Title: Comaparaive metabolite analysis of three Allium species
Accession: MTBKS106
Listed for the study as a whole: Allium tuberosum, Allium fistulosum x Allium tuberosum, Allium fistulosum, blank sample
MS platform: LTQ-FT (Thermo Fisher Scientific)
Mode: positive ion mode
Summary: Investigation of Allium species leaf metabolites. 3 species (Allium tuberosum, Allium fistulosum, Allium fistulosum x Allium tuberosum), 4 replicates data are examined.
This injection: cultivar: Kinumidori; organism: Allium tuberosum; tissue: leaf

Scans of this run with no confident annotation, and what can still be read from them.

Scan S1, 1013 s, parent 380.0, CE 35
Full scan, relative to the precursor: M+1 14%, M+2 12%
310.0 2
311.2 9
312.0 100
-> Likely inorganic or metal-containing ion. A better scan would help confirm this.

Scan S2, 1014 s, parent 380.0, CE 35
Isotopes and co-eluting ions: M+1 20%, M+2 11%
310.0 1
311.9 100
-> Likely inorganic or metal-containing ion. A better scan would help confirm this.

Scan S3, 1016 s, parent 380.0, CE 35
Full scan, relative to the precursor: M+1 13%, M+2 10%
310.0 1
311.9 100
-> Likely inorganic or metal-containing ion. A better scan would help confirm this.

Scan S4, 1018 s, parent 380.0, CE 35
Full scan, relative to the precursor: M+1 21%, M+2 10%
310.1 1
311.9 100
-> Likely inorganic or metal-containing ion. A better scan would help confirm this.

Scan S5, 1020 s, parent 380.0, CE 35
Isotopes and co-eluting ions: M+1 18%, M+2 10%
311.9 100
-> Likely inorganic or metal-containing ion. A better scan would help confirm this.

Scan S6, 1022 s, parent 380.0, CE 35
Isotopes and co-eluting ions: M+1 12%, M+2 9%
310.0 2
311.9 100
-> Likely inorganic or metal-containing ion. A better scan would help confirm this.

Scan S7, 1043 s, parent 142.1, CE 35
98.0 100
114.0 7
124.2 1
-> Best ion formula, uncertain: C6H12N3O+. A better scan would help confirm this.

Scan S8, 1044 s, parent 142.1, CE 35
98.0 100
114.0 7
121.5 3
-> Best ion formula, uncertain: C6H12N3O+. A better scan would help confirm this.

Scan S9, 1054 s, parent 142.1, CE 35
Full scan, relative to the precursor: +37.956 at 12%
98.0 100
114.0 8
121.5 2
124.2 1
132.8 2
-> Best ion formula, uncertain: C6H12N3O+. A better scan would help confirm this.

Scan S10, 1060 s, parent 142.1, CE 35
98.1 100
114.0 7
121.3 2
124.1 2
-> Best ion formula, uncertain: C6H12N3O+. A better scan would help confirm this.

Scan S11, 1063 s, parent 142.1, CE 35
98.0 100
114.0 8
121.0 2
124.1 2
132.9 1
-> Best ion formula, uncertain: C6H12N3O+. A better scan would help confirm this.

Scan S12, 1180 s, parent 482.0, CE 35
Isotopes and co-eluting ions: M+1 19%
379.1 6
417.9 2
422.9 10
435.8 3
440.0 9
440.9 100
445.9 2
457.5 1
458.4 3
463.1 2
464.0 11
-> Likely inorganic or metal-containing ion.

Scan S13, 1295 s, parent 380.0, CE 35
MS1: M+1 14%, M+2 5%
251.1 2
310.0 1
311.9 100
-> Likely inorganic or metal-containing ion. A better scan would help confirm this.

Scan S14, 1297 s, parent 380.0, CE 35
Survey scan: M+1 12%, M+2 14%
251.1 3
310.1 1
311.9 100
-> Likely inorganic or metal-containing ion. A better scan would help confirm this.

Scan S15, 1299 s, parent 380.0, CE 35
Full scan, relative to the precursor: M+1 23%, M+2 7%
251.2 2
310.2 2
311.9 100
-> Likely inorganic or metal-containing ion. A better scan would help confirm this.

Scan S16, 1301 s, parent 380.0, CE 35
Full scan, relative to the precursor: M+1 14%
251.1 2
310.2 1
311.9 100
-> Likely inorganic or metal-containing ion. A better scan would help confirm this.

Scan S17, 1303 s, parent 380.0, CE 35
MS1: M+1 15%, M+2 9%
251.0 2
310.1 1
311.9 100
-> Likely inorganic or metal-containing ion. A better scan would help confirm this.

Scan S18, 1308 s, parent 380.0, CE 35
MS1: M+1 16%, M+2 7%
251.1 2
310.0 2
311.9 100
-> Likely inorganic or metal-containing ion. A better scan would help confirm this.

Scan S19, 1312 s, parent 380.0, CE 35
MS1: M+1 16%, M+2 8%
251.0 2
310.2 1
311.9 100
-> Likely inorganic or metal-containing ion. A better scan would help confirm this.

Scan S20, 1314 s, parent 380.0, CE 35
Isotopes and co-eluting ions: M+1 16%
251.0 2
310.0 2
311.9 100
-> Likely inorganic or metal-containing ion. A better scan would help confirm this.

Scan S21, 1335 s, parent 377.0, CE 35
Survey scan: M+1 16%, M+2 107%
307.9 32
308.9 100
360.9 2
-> Likely inorganic or metal-containing ion. A better scan would help confirm this.

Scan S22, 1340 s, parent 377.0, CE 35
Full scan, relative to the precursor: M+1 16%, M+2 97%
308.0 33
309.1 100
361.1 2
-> Likely inorganic or metal-containing ion. A better scan would help confirm this.

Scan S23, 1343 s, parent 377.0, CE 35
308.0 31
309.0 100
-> Likely inorganic or metal-containing ion. A better scan would help confirm this.

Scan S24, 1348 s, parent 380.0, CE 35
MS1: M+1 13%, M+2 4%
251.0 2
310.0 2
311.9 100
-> Likely inorganic or metal-containing ion. A better scan would help confirm this.

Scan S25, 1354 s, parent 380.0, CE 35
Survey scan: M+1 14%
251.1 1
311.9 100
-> Likely inorganic or metal-containing ion. A better scan would help confirm this.

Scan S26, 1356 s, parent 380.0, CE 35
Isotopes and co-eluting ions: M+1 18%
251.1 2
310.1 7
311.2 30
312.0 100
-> Likely inorganic or metal-containing ion. A better scan would help confirm this.

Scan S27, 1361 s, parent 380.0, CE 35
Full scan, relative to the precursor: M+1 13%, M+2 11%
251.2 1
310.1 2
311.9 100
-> Likely inorganic or metal-containing ion. A better scan would help confirm this.

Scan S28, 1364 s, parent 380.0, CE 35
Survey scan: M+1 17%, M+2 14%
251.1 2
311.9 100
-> Likely inorganic or metal-containing ion. A better scan would help confirm this.

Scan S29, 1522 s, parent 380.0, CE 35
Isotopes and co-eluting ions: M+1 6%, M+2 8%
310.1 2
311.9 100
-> Likely inorganic or metal-containing ion. A better scan would help confirm this.
